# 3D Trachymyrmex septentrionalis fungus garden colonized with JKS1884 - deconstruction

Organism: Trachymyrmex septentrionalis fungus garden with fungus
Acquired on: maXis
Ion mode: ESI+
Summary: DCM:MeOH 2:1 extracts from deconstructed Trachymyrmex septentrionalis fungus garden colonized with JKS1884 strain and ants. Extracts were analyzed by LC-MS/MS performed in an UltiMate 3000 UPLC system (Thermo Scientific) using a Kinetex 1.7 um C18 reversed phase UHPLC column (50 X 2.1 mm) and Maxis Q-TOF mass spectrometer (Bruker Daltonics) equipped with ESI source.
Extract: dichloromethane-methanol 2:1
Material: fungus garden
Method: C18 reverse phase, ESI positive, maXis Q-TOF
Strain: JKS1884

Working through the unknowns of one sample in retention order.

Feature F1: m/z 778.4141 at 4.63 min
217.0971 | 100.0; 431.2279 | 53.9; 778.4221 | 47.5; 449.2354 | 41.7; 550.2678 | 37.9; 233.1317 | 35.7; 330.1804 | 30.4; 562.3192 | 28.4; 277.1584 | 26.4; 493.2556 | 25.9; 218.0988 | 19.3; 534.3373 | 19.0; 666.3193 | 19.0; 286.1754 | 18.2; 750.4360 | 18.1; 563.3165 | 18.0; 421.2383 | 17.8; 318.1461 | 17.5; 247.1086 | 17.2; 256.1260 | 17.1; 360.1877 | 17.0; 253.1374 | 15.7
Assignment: Likely formula C40H55N7O9 ([M+H]+, ion C40H56N7O9+). Likely class: Carboxylic acids and derivatives. Estimated probability 0.75.
Ranked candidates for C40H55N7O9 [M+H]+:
- Talaromin B, CCC(C)C1NC(=O)c2ccccc2NC(=O)C2CCCN2C(=O)C(C(C)CC)NC(=O)C(C)NC(=O)C(C(C)O)NC(=O)C(Cc2ccc(O)cc2)NC1=O, p=14%
- CCC(C)C1NC(=O)C2CCCN2C(=O)C(C(C)CC)NC(=O)c2ccccc2NC(=O)C(Cc2ccc(O)cc2)NC(=O)C(C)NC(=O)C(C(C)O)NC1=O, p=9%
- CCC(C)C1NC(=O)c2ccccc2NC(=O)C2CCCN2C(=O)C(CC(C)C)NC(=O)C(C)NC(=O)C(C(C)O)NC(=O)C(Cc2ccc(O)cc2)NC1=O, p=3%
- other, p=74%
Fragment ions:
- m/z 217.0971 C12H13N2O2+
- m/z 233.1317 C18H17+
- m/z 247.1086 C13H15N2O3+
- m/z 256.1260 C6H18N5O6+
- m/z 277.1584 C20H21O+
- m/z 286.1754 C13H24N3O4+
- m/z 330.1804 C18H24N3O3+
- m/z 360.1877 C14H26N5O6+
- m/z 550.2678 C29H36N5O6+
- m/z 778.4221 C40H56N7O9+ precursor

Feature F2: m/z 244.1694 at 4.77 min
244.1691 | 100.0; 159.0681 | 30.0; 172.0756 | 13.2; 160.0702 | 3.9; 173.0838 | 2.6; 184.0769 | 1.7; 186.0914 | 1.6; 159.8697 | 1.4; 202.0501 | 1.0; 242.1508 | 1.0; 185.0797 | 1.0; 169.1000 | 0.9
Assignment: Likely formula C16H21NO ([M+H]+, ion C16H22NO+). This scan alone may not settle the call. Estimated probability 0.87.
Ranked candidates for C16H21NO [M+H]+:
- HHQ, CCCCCCCc1cc(=O)c2ccccc2[nH]1, p=32%
- 2-(5-methylhexyl)-1H-quinolin-4-one, CC(C)CCCCc1cc(=O)c2ccccc2[nH]1, p=17%
- other, p=51%
Fragment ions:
- m/z 159.0681 C10H9NO+•
- m/z 172.0756 C11H10NO+ (loss of C5H12)
- m/z 186.0914 C12H12NO+ (loss of C4H10)
- m/z 244.1691 C16H22NO+ precursor

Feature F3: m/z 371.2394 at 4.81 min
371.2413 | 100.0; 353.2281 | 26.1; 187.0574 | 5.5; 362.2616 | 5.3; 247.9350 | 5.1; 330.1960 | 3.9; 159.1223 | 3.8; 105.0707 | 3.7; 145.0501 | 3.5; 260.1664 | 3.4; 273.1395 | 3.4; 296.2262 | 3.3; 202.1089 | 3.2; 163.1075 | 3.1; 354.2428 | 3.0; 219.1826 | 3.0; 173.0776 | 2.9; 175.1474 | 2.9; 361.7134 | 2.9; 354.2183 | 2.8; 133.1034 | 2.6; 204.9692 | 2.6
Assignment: Ion formula probably C18H36NaO6+.

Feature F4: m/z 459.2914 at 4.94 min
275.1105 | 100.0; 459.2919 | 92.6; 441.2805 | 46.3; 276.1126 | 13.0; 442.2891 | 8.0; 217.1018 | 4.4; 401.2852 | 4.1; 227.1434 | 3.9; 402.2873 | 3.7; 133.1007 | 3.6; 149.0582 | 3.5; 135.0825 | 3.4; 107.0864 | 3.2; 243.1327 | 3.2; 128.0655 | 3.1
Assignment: Likely formula C22H44O8 ([M+Na]+, ion C22H44NaO8+). Estimated probability 0.81.
Fragment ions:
- m/z 275.1105 C10H20NaO7+ (loss of C12H24O)
- m/z 401.2852 C20H42NaO6+ (loss of C2H2O2)
- m/z 441.2805 C22H42NaO7+ (loss of H2O)
- m/z 459.2919 C22H44NaO8+ precursor

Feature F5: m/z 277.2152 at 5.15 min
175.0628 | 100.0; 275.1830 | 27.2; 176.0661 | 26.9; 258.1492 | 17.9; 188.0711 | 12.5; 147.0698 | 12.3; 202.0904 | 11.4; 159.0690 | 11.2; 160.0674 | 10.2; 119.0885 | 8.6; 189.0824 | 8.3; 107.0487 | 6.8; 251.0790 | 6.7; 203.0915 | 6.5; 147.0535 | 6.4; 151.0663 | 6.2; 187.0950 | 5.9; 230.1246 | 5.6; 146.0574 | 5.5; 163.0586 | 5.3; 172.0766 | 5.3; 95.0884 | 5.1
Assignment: The ion is C18H29O2+. This scan alone may not settle the call. Much of the strong signal is not assigned to this ion.

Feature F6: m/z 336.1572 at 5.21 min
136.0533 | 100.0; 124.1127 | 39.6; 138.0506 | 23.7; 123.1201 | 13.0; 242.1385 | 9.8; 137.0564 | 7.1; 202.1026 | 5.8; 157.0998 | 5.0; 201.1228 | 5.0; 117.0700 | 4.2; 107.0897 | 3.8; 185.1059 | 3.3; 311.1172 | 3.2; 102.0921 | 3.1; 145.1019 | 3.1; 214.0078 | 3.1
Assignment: Ion formula probably C19H23NNaO3+. This ion alone may not settle the call.

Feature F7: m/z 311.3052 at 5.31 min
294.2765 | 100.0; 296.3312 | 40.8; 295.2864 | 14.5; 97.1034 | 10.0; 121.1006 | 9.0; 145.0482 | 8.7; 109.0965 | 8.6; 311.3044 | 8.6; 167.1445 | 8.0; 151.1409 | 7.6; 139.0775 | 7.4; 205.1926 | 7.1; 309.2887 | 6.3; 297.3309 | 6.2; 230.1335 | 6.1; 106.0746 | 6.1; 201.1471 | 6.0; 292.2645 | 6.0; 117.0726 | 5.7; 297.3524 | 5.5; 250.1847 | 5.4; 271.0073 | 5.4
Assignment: The ion is C19H39N2O+.

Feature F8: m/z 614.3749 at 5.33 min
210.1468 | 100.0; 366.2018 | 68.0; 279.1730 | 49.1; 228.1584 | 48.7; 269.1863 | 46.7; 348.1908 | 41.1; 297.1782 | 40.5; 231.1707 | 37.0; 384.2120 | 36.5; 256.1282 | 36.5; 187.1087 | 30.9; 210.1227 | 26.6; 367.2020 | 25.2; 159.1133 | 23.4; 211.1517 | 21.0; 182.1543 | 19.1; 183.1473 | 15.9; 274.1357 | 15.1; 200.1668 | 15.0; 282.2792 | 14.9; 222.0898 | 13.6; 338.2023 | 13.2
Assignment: Ion formula probably C29H52N5O9+. Estimated probability 0.65.
Ranked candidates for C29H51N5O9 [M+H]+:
- Stephensiolide B, CCCCCCCC(=O)NC1C(=O)NC(CO)C(=O)NC(CO)C(=O)NC(C(C)C)C(=O)NC(C(C)CC)C(=O)OC1C, p=21%
- other, p=79%
Fragment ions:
- m/z 159.1133 C7H15N2O2+
- m/z 182.1543 C11H20NO+
- m/z 187.1087 C8H15N2O3+
- m/z 210.1227 C10H16N3O2+
- m/z 210.1468 C10H18N4O+•
- m/z 231.1707 C11H23N2O3+
- m/z 256.1282 C11H18N3O4+
- m/z 269.1863 C14H25N2O3+
- m/z 274.1357 C6H20N5O7+
- m/z 282.2792 C18H36NO+
- m/z 338.2023 C12H28N5O6+
- m/z 348.1908 C18H26N3O4+
- m/z 366.2018 C18H28N3O5+
- m/z 384.2120 C18H30N3O6+

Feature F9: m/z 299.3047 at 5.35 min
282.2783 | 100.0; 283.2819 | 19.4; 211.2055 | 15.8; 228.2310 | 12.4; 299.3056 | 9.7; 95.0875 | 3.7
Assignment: [M+H]+ of C18H38N2O; a weak lead is N-(2-aminoethyl)hexadecanamide, CCCCCCCCCCCCCCCC(=O)NCCN or something close to it. Estimated probability 0.57.
Ranked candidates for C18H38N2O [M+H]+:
- N-(2-aminoethyl)hexadecanamide, CCCCCCCCCCCCCCCC(=O)NCCN, p=57%
- other, p=43%
Fragment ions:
- m/z 211.2055 C14H27O+ (loss of C4H12N2)
- m/z 228.2310 C14H30NO+ (loss of C4H9N)
- m/z 282.2783 C18H36NO+ (loss of NH3)
- m/z 299.3056 C18H39N2O+ precursor

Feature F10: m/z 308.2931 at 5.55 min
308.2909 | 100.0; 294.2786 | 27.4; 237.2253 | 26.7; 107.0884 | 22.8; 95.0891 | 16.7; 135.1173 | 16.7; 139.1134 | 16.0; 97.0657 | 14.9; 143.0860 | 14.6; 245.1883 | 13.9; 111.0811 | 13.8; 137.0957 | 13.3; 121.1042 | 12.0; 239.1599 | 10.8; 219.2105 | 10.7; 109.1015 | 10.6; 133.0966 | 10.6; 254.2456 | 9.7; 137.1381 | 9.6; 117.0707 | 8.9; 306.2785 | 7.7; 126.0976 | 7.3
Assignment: By mass alone: 97.0657 C6H9O+.

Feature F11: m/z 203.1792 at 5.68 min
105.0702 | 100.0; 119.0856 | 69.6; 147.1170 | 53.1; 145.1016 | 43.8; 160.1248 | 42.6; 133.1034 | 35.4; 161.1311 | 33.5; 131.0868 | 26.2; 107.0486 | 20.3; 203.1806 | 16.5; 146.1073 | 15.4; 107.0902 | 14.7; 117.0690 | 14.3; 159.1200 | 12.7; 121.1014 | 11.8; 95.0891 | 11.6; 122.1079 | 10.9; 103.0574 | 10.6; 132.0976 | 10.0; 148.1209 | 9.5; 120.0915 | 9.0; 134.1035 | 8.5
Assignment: Ion formula probably C15H23+. Possibly formed in the source. Estimated probability 0.76.
Fragment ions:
- m/z 105.0702 C8H9+ (loss of C7H14)
- m/z 117.0690 C9H9+ (loss of C6H14)
- m/z 119.0856 C9H11+ (loss of C6H12)
- m/z 121.1014 C9H13+ (loss of C6H10)
- m/z 145.1016 C11H13+ (loss of C4H10)
- m/z 147.1170 C11H15+ (loss of C4H8)
- m/z 160.1248 C12H16+•
- m/z 203.1806 C15H23+ precursor

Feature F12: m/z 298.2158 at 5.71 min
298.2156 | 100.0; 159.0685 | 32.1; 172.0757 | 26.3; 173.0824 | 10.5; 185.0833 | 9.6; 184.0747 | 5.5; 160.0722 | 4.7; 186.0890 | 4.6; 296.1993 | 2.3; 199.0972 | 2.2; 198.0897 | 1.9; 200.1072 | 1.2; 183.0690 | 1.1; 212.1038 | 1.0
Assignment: [M+H]+ of C20H27NO; a weak lead is CCCCCCCCC=CCc1cc(=O)c2ccccc2[nH]1 or something close to it. Likely class: Quinolines and derivatives. Estimated probability 0.52.
Ranked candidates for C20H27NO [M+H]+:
- CCCCCCCCC=CCc1cc(=O)c2ccccc2[nH]1, p=52%
- 2-[(E)-dec-1-enyl]-1-methylquinolin-4-one, CCCCCCCCC=Cc1cc(=O)c2ccccc2n1C, p=6%
- 2-octyl-1-prop-1-enylquinolin-4-one, CC=Cn1c(CCCCCCCC)cc(=O)c2ccccc21, p=4%
- other, p=38%
Fragment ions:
- m/z 159.0685 C10H9NO+•
- m/z 172.0757 C11H10NO+ (loss of C9H18)
- m/z 184.0747 C12H10NO+ (loss of C8H18)
- m/z 185.0833 C12H11NO+•
- m/z 298.2156 C20H28NO+ precursor

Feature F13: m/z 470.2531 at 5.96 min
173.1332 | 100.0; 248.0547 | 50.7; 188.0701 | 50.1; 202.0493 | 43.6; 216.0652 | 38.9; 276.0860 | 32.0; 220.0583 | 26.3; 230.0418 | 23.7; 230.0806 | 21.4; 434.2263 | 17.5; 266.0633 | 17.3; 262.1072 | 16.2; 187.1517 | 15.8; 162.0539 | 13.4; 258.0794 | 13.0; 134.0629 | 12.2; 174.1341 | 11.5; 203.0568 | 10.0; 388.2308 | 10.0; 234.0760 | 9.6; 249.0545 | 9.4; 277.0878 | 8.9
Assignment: Likely formula C27H35NO6 ([M+H]+, ion C27H36NO6+). Estimated probability 0.79.
Fragment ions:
- m/z 173.1332 C13H17+
- m/z 188.0701 C11H10NO2+
- m/z 202.0493 C11H8NO3+
- m/z 203.0568 C11H9NO3+•
- m/z 216.0652 C12H10NO3+
- m/z 230.0806 C13H12NO3+
- m/z 234.0760 C12H12NO4+
- m/z 248.0547 C12H10NO5+
- m/z 249.0545 C16H9O3+
- m/z 262.1072 C14H16NO4+
- m/z 276.0860 C14H14NO5+ (loss of C13H22O)

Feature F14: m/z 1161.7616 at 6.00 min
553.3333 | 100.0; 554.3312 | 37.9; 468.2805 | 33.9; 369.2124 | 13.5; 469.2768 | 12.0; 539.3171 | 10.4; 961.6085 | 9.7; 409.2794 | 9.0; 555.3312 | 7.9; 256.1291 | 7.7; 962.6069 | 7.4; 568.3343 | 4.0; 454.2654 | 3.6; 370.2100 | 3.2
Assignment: The ion is C57H101N12O13+. Much of the strong signal is not assigned to this ion.

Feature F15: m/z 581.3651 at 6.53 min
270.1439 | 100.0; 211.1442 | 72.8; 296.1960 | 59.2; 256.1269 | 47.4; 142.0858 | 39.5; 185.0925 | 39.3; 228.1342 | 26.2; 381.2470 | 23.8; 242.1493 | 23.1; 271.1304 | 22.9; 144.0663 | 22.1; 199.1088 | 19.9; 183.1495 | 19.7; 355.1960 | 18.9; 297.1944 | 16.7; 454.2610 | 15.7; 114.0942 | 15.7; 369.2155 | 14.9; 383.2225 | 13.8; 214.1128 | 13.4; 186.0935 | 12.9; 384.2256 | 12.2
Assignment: By mass alone: 144.0663 C6H10NO3+.

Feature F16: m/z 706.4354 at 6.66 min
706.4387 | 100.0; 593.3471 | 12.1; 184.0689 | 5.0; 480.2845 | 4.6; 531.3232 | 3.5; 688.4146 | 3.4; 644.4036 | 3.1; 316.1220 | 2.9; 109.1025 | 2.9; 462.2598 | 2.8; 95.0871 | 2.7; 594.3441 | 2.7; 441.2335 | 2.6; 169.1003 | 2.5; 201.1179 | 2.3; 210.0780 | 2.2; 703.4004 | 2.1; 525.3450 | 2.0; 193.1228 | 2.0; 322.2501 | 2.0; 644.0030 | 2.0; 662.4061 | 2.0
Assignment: Likely formula C34H61N5O9 ([M+Na]+, ion C34H61N5NaO9+). Likely class: Peptidomimetics. This scan alone may not settle the call. Estimated probability 0.92.
Ranked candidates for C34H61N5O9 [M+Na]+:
- Stephensiolide K, CCCCCCCCCCCC(=O)NC1C(=O)NC(CO)C(=O)NC(CO)C(=O)NC(C(C)CC)C(=O)NC(C(C)CC)C(=O)OC1C, p=17%
- CCCCCCC1CC(=O)NC(CC(C)C)C(=O)NC(CO)C(=O)NC(C(C)O)C(=O)NC(CC(C)C)C(=O)NC(C(C)CC)C(=O)O1 (in silico), p=3%
- other, p=80%
Fragment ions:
- m/z 169.1003 C13H13+
- m/z 184.0689 C5H11N3NaO3+
- m/z 193.1228 C12H17O2+
- m/z 210.0780 C11H8N5+
- m/z 316.1220 C9H19N5NaO6+
- m/z 531.3232 C24H48N2NaO9+ (loss of C10H13N3)
- m/z 594.3441 C27H49N5NaO8+ (loss of C7H12O)
- m/z 706.4387 C34H61N5NaO9+ precursor

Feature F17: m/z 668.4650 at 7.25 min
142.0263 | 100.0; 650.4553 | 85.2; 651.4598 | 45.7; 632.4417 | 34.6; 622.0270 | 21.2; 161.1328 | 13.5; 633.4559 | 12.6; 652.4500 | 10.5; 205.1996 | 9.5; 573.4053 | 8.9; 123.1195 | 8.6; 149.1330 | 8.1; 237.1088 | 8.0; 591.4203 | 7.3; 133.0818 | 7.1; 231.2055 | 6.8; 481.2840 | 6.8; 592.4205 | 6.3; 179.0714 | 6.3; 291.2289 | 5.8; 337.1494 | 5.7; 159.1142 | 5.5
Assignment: Losses from the precursor: H2O to 650.4553. By mass alone: 161.1328 C12H17+, 149.1330 C11H17+.

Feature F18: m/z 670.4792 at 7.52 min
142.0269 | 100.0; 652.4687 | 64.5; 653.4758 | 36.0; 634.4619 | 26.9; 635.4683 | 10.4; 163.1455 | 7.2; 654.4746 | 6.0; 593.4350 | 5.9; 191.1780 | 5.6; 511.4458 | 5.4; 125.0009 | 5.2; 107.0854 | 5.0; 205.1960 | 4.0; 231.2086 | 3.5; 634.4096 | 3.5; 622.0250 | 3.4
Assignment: Losses from the precursor: H2O to 652.4687, 2 H2O to 634.4619. Ranked ion formulas (unconfirmed): C35H70NNaO7P+ (85% of fragment height).

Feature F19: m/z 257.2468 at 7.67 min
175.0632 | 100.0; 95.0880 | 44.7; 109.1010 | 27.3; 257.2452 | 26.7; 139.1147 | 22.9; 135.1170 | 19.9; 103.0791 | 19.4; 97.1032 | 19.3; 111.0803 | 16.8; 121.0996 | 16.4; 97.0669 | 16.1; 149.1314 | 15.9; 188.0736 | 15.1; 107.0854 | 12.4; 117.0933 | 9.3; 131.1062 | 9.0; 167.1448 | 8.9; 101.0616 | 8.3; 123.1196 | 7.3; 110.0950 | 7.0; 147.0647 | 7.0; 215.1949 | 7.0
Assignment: The ion is C16H33O2+. Much of the strong signal is not assigned to this ion.

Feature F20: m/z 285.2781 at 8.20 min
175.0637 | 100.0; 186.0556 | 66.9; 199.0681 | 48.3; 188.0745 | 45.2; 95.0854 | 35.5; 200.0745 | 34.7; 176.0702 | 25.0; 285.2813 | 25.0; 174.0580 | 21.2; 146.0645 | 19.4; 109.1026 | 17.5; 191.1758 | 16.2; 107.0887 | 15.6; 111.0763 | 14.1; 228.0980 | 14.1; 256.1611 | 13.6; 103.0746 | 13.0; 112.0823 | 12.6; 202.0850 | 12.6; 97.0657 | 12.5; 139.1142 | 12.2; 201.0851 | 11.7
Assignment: Ion formula probably C18H37O2+. Much of the strong signal is not assigned to this ion.

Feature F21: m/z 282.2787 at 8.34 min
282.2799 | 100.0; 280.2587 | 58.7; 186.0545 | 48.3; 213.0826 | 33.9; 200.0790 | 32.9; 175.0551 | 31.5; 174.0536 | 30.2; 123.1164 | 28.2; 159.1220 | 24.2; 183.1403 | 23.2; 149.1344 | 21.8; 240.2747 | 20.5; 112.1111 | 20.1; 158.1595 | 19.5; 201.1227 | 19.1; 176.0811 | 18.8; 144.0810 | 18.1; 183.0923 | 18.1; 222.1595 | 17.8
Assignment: Ion formula probably C18H36NO+. This scan alone may not settle the call. Much of the strong signal is not assigned to this ion.

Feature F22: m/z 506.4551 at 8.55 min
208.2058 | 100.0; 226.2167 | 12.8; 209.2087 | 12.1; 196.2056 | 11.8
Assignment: A weak lead: Cer 32:3;O2, C32H59NO3, [M+H]+. Estimated probability 0.59.
Fragment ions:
- m/z 196.2056 C13H26N+
- m/z 208.2058 C14H26N+
- m/z 226.2167 C14H28NO+
